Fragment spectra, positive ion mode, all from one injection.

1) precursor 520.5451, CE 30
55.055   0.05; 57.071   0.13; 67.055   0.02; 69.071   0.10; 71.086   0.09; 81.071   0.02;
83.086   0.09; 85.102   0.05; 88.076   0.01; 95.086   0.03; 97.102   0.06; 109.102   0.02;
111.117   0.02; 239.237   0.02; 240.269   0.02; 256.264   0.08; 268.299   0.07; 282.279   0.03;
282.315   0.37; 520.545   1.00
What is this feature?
Ion formula probably C35H70NO+. Estimated probability 0.76.
Peaks:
  520.545: C35H70NO+ (precursor)
  256.264: C16H34NO+
  240.269: C16H34N+
  239.237: C16H31O+
  111.117: C8H15+
  109.102: C8H13+
  97.102: C7H13+
  95.086: C7H11+
  85.102: C6H13+
  83.086: C6H11+
  81.071: C6H9+
  71.086: C5H11+
  69.071: C5H9+
  67.055: C5H7+
  57.071: C4H9+
  55.055: C4H7+

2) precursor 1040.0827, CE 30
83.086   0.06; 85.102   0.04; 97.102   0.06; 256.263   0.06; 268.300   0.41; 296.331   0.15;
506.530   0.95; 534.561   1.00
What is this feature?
By mass alone: 97.102 C7H13+, 83.086 C6H11+.

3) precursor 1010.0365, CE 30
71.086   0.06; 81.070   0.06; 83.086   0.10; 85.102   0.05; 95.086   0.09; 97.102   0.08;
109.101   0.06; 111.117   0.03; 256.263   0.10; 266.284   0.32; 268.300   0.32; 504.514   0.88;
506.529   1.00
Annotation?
By mass alone: 109.101 C8H13+, 97.102 C7H13+, 95.086 C7H11+, 83.086 C6H11+, 81.070 C6H9+, 71.086 C5H11+.

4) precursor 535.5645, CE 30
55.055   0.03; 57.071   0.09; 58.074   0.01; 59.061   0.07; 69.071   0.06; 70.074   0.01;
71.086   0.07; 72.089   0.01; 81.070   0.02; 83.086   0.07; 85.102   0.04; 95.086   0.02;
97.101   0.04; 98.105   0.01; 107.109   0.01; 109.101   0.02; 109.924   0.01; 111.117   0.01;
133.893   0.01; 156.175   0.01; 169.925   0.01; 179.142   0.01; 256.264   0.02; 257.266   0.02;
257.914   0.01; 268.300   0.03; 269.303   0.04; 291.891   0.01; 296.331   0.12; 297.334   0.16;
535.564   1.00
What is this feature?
Likely formula C36H71NO ([M+H]+, ion C36H72NO+). What was isolated is the M+1 isotope of that ion. Estimated probability 0.75.

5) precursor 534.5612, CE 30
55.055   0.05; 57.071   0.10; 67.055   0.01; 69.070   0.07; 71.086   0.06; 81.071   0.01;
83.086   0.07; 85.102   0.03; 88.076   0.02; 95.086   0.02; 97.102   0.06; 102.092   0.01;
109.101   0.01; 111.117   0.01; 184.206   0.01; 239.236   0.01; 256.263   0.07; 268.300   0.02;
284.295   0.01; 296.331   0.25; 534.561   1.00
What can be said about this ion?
Likely formula C36H71NO ([M+H]+, ion C36H72NO+). Estimated probability 0.81.
Peaks:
  534.561: C36H72NO+ (precursor)
  268.300: C18H38N+
  256.263: C16H34NO+
  111.117: C8H15+
  109.101: C8H13+
  102.092: C5H12NO+
  97.102: C7H13+
  95.086: C7H11+
  88.076: C4H10NO+
  85.102: C6H13+
  83.086: C6H11+
  81.071: C6H9+
  71.086: C5H11+
  69.070: C5H9+
  67.055: C5H7+
  57.071: C4H9+
  55.055: C4H7+
Ranked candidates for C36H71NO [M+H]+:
  N-[(Z)-octadec-9-enyl]octadecanamide, CCCCCCCCC=CCCCCCCCCNC(=O)CCCCCCCCCCCCCCCCC (20%)
  CCCCCCCCC=CCCCCCCCCCCNC(=O)CCCCCCCCCCCCCCC (in silico) (10%)
  other (70%)

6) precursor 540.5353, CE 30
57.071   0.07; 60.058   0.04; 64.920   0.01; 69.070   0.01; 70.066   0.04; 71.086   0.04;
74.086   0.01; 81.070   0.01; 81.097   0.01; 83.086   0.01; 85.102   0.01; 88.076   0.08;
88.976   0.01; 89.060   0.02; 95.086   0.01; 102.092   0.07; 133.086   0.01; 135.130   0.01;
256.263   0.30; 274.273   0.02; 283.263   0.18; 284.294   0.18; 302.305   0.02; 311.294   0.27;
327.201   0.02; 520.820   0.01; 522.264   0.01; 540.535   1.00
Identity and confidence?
Ion formula C34H70NO3+; adduct and structure open.

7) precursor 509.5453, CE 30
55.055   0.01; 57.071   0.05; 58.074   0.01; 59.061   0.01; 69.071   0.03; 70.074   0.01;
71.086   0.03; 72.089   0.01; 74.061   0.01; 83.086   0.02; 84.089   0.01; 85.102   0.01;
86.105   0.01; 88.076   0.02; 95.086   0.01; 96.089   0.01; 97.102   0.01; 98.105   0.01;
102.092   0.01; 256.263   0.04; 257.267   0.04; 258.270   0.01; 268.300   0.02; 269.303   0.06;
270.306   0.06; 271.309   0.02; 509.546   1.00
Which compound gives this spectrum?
By mass alone: 102.092 C5H12NO+, 97.102 C7H13+, 95.086 C7H11+, 88.076 C4H10NO+, 85.102 C6H13+, 83.086 C6H11+, 74.061 C3H8NO+, 71.086 C5H11+, 69.071 C5H9+, 59.061 C2H7N2+, 57.071 C4H9+, 55.055 C4H7+.

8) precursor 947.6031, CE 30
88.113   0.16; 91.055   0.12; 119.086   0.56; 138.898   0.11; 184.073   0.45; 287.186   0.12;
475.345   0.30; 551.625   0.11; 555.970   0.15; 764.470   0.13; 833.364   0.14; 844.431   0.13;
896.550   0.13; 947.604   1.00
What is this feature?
By mass alone: 119.086 C9H11+, 91.055 C7H7+, 88.113 C5H14N+. Possible markers: 91.055 (benzyl or tropylium).

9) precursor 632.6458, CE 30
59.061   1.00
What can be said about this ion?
Ion formula probably C41H82N3O+. Estimated probability 0.87.
Peaks:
  59.061: C2H7N2+

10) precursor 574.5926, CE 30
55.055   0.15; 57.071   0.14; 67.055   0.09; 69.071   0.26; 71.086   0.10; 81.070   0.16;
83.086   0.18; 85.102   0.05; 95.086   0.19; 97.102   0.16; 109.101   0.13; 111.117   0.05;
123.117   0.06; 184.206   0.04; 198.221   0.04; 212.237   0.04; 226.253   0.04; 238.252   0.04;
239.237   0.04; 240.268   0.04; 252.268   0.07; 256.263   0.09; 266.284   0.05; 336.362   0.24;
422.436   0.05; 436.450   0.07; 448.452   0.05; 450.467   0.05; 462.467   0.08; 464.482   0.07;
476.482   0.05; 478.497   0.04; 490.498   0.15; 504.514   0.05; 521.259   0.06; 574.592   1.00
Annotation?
Ion formula probably C39H76NO+. Estimated probability 0.70.
Peaks:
  574.592: C39H76NO+ (precursor)
  504.514: C34H66NO+ (loss of C5H10)
  450.467: C30H60NO+
  448.452: C30H58NO+
  422.436: C28H56NO+
  266.284: C18H36N+
  226.253: C15H32N+
  212.237: C14H30N+
  184.206: C12H26N+
  123.117: C9H15+
  111.117: C8H15+
  109.101: C8H13+
  97.102: C7H13+
  95.086: C7H11+
  85.102: C6H13+
  83.086: C6H11+
  81.070: C6H9+
  71.086: C5H11+
  69.071: C5H9+
  67.055: C5H7+
  57.071: C4H9+
  55.055: C4H7+

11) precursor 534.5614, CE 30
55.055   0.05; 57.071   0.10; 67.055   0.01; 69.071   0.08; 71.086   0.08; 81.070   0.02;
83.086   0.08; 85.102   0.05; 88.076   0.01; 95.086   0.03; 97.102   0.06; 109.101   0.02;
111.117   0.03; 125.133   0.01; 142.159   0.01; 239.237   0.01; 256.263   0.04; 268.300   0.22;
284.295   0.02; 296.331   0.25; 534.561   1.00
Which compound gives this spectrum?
Likely formula C36H71NO ([M+H]+, ion C36H72NO+). Estimated probability 0.81.
Peaks:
  534.561: C36H72NO+ (precursor)
  256.263: C16H34NO+
  239.237: C16H31O+
  111.117: C8H15+
  109.101: C8H13+
  97.102: C7H13+
  95.086: C7H11+
  88.076: C4H10NO+
  85.102: C6H13+
  83.086: C6H11+
  81.070: C6H9+
  71.086: C5H11+
  69.071: C5H9+
  67.055: C5H7+
  57.071: C4H9+
  55.055: C4H7+
Ranked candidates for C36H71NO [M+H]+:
  N-[(Z)-octadec-9-enyl]octadecanamide, CCCCCCCCC=CCCCCCCCCNC(=O)CCCCCCCCCCCCCCCCC (20%)
  CCCCCCCCC=CCCCCCCCCCCNC(=O)CCCCCCCCCCCCCCC (in silico) (10%)
  other (70%)

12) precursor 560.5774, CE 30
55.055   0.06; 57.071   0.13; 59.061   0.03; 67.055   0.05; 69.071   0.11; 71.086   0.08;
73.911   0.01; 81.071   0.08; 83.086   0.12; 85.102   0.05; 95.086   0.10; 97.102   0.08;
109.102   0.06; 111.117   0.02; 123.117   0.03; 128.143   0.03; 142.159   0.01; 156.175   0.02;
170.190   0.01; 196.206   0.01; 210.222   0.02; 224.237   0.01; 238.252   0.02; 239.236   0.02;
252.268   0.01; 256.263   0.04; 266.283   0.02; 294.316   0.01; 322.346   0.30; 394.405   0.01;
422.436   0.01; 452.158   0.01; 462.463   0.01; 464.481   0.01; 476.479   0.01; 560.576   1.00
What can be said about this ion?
Ion formula probably C38H74NO+. Estimated probability 0.76.
Peaks:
  560.576: C38H74NO+ (precursor)
  394.405: C26H52NO+
  294.316: C20H40N+
  210.222: C14H28N+
  170.190: C11H24N+
  156.175: C10H22N+
  128.143: C8H18N+
  123.117: C9H15+
  111.117: C8H15+
  109.102: C8H13+
  97.102: C7H13+
  95.086: C7H11+
  85.102: C6H13+
  83.086: C6H11+
  81.071: C6H9+
  71.086: C5H11+
  69.071: C5H9+
  67.055: C5H7+
  57.071: C4H9+
  55.055: C4H7+

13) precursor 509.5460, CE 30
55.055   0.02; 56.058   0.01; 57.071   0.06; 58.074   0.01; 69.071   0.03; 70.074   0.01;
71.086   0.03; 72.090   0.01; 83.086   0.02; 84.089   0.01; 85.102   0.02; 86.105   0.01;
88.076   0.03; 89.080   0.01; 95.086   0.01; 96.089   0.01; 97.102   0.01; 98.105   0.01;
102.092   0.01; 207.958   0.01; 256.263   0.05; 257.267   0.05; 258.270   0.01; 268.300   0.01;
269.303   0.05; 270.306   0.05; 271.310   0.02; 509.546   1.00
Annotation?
By mass alone: 102.092 C5H12NO+, 97.102 C7H13+, 95.086 C7H11+, 88.076 C4H10NO+, 85.102 C6H13+, 83.086 C6H11+, 71.086 C5H11+, 69.071 C5H9+, 57.071 C4H9+, 55.055 C4H7+.

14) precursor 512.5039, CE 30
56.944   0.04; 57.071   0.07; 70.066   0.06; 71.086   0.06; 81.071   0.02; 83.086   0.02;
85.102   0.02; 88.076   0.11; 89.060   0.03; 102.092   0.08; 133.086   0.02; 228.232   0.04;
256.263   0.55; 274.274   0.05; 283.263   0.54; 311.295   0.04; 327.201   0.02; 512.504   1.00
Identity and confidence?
Ion formula C32H66NO3+; adduct and structure open.

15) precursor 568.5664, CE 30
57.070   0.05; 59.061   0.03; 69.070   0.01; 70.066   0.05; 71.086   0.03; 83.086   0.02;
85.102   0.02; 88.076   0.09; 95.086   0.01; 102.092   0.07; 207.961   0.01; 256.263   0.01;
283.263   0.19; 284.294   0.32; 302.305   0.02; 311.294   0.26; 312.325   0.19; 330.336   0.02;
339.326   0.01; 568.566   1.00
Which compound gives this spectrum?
Ion formula C36H74NO3+; adduct and structure open.

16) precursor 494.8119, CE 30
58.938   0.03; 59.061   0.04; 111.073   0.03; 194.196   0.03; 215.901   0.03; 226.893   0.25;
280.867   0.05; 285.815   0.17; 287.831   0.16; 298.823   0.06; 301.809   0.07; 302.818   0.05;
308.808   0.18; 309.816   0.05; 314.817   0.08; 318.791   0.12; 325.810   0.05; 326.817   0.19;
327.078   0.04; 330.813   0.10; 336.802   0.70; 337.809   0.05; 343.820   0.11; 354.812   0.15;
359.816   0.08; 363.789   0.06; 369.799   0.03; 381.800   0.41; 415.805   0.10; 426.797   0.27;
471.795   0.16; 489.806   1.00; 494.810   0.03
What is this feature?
Reads as inorganic or metal-containing ion. Estimated probability 0.80.
